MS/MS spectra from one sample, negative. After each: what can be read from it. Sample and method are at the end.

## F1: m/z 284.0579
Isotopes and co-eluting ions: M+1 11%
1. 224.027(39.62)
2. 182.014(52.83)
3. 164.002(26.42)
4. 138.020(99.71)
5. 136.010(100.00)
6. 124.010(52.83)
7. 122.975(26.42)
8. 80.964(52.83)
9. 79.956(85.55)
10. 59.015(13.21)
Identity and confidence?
Small ions: 59.015 C2H3O2-. No confident formula. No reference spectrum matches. It comes off at 5.2 min.

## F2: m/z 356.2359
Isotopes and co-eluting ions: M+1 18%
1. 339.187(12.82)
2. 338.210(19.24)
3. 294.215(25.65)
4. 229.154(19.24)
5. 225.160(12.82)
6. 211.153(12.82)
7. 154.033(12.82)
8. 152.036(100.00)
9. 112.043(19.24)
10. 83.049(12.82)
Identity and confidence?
Small ions: 112.043 C5H6NO2-. No confident formula. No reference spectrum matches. It comes off at 5.2 min.

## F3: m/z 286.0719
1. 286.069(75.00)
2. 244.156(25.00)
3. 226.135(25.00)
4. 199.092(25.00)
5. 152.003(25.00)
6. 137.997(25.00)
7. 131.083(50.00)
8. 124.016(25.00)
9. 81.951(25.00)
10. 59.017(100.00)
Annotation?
No confident formula. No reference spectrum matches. It comes off at 5.2 min.

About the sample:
Sample origin: Haliotis discus hannai
Acquired on: ABI Sciex 5600 TripleTOF
Preparation in this study: Hepatopancreas of three pooled abalones ground in liquid nitrogen, extracted with methanol:acetonitrile:water 2:2:1, dried and reconstituted; HILIC UHPLC (BEH Amide) on TripleTOF 6600, positive and negative mode.
Acclimation: 30 °C for 62 days
Treatment: 31 °C acute heat for 3 hours
Method: negative ion mode, HILIC
Material: hepatopancreas
Sample metadata: heat exposure: group H exposure to 31°C for 3hours
Project: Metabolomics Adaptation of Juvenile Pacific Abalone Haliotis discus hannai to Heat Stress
